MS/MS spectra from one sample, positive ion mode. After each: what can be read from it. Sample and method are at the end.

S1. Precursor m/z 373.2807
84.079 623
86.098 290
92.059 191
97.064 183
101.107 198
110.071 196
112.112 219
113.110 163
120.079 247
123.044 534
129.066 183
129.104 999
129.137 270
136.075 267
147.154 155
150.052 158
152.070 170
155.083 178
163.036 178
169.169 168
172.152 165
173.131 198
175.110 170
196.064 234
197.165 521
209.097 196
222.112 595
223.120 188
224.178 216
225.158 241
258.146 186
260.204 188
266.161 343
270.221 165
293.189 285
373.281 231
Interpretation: Tentatively Leu-Lys-Leu, CC(C)CC(N)C(=O)NC(CCCCN)C(=O)NC(CC(C)C)C(=O)O or a related isomer (C18H36N4O4, [M+H]+). This scan alone may not settle the call. Confidence 0.51. RT 3.7 min.
Assigned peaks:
  m/z 86.098 C5H12N+
  m/z 97.064 C6H9O+
  m/z 101.107 C5H13N2+
  m/z 110.071 C5H8N3+
  m/z 112.112 C7H14N+
  m/z 123.044 C7H7O2+
  m/z 129.066 C5H9N2O2+
  m/z 129.137 C7H17N2+
  m/z 150.052 C3H8N3O4+
  m/z 152.070 C8H10NO2+
  m/z 155.083 C7H11N2O2+
  m/z 169.169 C10H21N2+
  m/z 173.131 C13H17+
  m/z 197.165 C11H21N2O+ loss of C7H16N2O3
  m/z 225.158 C7H21N4O4+ loss of C11H16
  m/z 258.146 C11H20N3O4+ loss of C7H17N
  m/z 373.281 C18H37N4O4+ (precursor)

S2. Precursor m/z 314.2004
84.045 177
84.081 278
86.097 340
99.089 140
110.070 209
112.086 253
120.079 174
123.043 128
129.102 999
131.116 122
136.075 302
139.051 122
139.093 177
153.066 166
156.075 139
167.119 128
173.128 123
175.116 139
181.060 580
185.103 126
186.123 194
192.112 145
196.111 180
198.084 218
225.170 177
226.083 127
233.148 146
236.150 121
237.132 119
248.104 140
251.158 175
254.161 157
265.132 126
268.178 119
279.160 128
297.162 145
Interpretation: Small ions: 167.119 C9H15N2O+, 86.097 C5H12N+, 84.081 C5H10N+, 84.045 C4H6NO+. Commonly read as 86.097 (leucine or isoleucine immonium), 84.081 (lysine or pipecolate immonium), 84.045 (glutamate or glutamine fragment), though other structures fit. No confident formula. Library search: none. RT 3.7 min.

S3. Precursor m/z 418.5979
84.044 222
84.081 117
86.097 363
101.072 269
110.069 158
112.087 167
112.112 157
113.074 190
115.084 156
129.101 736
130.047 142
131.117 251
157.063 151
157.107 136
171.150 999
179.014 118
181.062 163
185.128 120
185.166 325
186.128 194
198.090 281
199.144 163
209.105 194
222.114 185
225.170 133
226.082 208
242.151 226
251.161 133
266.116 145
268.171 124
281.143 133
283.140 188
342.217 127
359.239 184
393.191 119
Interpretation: Small ions: 112.112 C7H14N+, 101.072 C4H9N2O+, 86.097 C5H12N+, 84.081 C5H10N+. Commonly read as 86.097 (leucine or isoleucine immonium), though other structures fit. No confident formula. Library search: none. RT 3.7 min.

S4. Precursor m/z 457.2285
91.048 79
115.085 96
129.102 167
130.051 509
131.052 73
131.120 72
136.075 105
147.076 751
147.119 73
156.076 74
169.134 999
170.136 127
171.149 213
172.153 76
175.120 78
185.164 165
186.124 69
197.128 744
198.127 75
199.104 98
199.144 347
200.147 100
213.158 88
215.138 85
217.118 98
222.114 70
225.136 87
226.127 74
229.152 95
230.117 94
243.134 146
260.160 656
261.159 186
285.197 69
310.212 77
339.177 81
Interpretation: Best ion formula, uncertain: C18H34N4NaO8+. This ion alone may not settle the call. Confidence 0.71. RT 3.7 min.
Assigned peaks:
  m/z 130.051 C5H8NO3+
  m/z 147.076 C5H11N2O3+
  m/z 169.134 C9H17N2O+
  m/z 171.149 C9H19N2O+
  m/z 185.164 C10H21N2O+
  m/z 197.128 C10H17N2O2+
  m/z 198.127 C14H16N+
  m/z 222.114 C12H16NO3+
  m/z 229.152 C9H22N2NaO3+

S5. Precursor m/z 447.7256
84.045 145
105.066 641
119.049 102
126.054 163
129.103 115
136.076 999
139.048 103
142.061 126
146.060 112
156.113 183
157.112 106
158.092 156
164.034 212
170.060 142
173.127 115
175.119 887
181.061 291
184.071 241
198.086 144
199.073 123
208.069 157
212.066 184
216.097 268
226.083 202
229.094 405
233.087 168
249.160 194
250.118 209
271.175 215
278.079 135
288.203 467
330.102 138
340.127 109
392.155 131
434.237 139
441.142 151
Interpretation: Small ions: 84.045 C4H6NO+. No confident formula. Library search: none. RT 3.7 min.

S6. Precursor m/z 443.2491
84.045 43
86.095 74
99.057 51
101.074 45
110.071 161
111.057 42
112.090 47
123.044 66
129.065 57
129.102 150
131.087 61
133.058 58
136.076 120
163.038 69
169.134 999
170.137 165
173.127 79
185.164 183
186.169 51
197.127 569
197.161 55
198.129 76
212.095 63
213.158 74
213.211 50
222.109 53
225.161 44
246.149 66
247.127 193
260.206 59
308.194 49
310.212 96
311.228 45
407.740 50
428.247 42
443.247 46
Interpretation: Small ions: 131.087 C10H11+, 86.095 C5H12N+. No confident formula. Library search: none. RT 3.8 min.

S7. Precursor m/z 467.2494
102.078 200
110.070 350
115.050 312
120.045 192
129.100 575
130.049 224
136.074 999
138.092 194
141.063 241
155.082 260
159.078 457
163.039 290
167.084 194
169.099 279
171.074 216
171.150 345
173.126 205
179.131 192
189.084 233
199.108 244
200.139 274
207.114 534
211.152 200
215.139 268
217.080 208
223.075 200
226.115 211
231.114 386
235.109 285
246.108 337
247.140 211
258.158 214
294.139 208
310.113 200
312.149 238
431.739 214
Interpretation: Small ions: 138.092 C8H12NO+. No confident formula. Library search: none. RT 4.0 min.

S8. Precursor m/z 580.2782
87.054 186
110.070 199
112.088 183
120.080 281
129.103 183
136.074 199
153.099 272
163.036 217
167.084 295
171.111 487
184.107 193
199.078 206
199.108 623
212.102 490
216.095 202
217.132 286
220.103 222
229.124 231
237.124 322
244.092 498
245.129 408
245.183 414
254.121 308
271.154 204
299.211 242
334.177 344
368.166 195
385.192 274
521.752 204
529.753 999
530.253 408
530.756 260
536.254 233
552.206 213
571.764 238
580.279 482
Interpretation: Small ions: 87.054 C3H7N2O+. No confident formula. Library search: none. RT 4.1 min.

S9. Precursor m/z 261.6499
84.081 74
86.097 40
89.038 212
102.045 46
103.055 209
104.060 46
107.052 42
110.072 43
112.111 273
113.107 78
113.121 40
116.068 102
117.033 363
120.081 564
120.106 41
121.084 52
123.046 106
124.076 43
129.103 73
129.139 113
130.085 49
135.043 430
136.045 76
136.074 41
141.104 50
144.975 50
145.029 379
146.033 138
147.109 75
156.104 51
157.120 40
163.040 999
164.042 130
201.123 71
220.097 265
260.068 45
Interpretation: No confident formula. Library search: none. RT 4.1 min.

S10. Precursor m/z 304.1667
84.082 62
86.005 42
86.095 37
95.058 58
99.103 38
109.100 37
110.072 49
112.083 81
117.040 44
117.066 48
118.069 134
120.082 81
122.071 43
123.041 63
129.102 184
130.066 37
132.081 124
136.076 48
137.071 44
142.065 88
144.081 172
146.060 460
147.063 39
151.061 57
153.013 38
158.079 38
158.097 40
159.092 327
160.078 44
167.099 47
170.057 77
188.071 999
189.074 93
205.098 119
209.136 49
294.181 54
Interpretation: Tentatively Val-trp, CC(C)C(N)C(=O)NC(Cc1c[nH]c2ccccc12)C(=O)O or a related isomer (C16H21N3O3, [M+H]+). Likely class: Carboxylic acids and derivatives. Confidence 0.59. RT 4.1 min.
Ranked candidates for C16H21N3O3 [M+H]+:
  Val-trp, CC(C)C(N)C(=O)NC(Cc1c[nH]c2ccccc12)C(=O)O (59%)
  2-(2-aminopentanoylamino)-3-(1H-indol-3-yl)propanoic acid, CCCC(N)C(=O)NC(Cc1c[nH]c2ccccc12)C(=O)O (7%)
  tryptophylvaline, CC(C)C(NC(=O)C(N)Cc1c[nH]c2ccccc12)C(=O)O (4%)
  none of these (30%)
Assigned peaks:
  m/z 84.082 C5H10N+
  m/z 110.072 C5H8N3+ loss of C11H14O3
  m/z 117.066 C4H9N2O2+ loss of C12H13NO
  m/z 122.071 C6H8N3+ loss of C10H14O3
  m/z 132.081 C9H10N+ loss of C7H12N2O3
  m/z 136.076 C8H10NO+ loss of C8H12N2O2
  m/z 137.071 C7H9N2O+ loss of C9H13NO2
  m/z 142.065 C10H8N+ loss of C6H14N2O3
  m/z 144.081 C10H10N+ loss of C6H12N2O3
  m/z 146.060 C9H8NO+ loss of C7H14N2O2
  m/z 158.097 C11H12N+ loss of C5H10N2O3
  m/z 159.092 C10H11N2+ loss of C6H11NO3
  m/z 170.057 C6H8N3O3+ loss of C10H14
  m/z 188.071 C11H10NO2+ loss of C5H12N2O
  m/z 205.098 C11H13N2O2+ loss of C5H9NO

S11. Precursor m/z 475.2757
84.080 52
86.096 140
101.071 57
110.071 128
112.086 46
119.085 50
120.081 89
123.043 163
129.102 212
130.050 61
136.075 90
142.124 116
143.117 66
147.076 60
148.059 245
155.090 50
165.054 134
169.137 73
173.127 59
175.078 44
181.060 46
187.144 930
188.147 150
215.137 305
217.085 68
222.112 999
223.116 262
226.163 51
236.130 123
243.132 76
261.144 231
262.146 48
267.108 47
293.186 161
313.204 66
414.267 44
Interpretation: Small ions: 142.124 C8H16NO+, 101.071 C4H9N2O+, 86.096 C5H12N+, 84.080 C5H10N+. No confident formula. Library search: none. RT 4.2 min.

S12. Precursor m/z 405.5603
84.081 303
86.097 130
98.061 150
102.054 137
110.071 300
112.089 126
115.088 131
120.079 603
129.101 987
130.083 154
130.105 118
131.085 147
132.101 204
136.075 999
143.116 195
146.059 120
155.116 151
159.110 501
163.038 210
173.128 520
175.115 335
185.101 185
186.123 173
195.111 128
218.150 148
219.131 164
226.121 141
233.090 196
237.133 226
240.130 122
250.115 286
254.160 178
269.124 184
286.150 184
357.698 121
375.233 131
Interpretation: Small ions: 115.088 C5H11N2O+, 102.054 C4H8NO2+, 98.061 C5H8NO+, 86.097 C5H12N+, 84.081 C5H10N+. Commonly read as 84.081 (lysine or pipecolate immonium), though other structures fit. No confident formula. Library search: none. RT 4.2 min.

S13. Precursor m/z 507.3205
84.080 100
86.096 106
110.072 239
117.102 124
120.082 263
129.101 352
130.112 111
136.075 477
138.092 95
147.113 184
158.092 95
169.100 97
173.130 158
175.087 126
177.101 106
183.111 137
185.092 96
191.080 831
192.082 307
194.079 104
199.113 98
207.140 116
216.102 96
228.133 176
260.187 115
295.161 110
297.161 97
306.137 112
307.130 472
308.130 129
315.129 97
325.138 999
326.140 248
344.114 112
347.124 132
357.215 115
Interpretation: Small ions: 117.102 C5H13N2O+, 86.096 C5H12N+, 84.080 C5H10N+. No confident formula. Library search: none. RT 4.3 min.

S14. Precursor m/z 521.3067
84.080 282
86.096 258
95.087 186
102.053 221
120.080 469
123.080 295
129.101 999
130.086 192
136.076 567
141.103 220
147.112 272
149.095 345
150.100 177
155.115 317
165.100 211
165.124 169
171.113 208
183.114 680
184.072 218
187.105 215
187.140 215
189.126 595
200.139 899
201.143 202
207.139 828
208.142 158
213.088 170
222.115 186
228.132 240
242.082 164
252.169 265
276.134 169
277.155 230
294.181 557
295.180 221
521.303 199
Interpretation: Small ions: 147.112 C6H15N2O2+, 86.096 C5H12N+, 84.080 C5H10N+. Commonly read as 84.080 (lysine or pipecolate immonium), though other structures fit. No confident formula. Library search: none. RT 4.3 min.

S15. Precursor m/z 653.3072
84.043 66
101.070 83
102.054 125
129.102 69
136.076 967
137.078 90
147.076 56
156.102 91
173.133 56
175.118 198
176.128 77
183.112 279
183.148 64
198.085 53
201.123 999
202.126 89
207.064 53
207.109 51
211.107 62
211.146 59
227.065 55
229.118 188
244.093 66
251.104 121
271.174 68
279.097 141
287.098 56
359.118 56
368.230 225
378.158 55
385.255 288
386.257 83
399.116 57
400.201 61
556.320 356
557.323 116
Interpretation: Small ions: 173.133 C13H17+, 147.076 C5H11N2O3+, 102.054 C4H8NO2+, 101.070 C4H9N2O+. No confident formula. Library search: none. RT 4.3 min.

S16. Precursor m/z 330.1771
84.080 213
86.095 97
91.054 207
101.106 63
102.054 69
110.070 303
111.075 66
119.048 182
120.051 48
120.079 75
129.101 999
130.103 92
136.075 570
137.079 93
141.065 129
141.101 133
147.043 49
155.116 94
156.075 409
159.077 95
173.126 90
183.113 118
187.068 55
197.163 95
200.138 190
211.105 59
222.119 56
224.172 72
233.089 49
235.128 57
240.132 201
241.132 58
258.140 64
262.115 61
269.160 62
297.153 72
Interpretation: Small ions: 102.054 C4H8NO2+, 101.106 C5H13N2+, 91.054 C7H7+, 86.095 C5H12N+, 84.080 C5H10N+. Commonly read as 91.054 (benzyl or tropylium), 84.080 (lysine or pipecolate immonium), though other structures fit. No confident formula. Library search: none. RT 4.4 min.

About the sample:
Organism: Solanum tuberosum
Instrument: maXis Impact
Flesh color: White
Method: C18 reversed-phase, positive polarity, maXis Impact
Material: potato tuber
Treatment: Baked
Strain: Atlantic
Data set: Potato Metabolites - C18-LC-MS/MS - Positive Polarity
Tags: Potato metabolites
Accession: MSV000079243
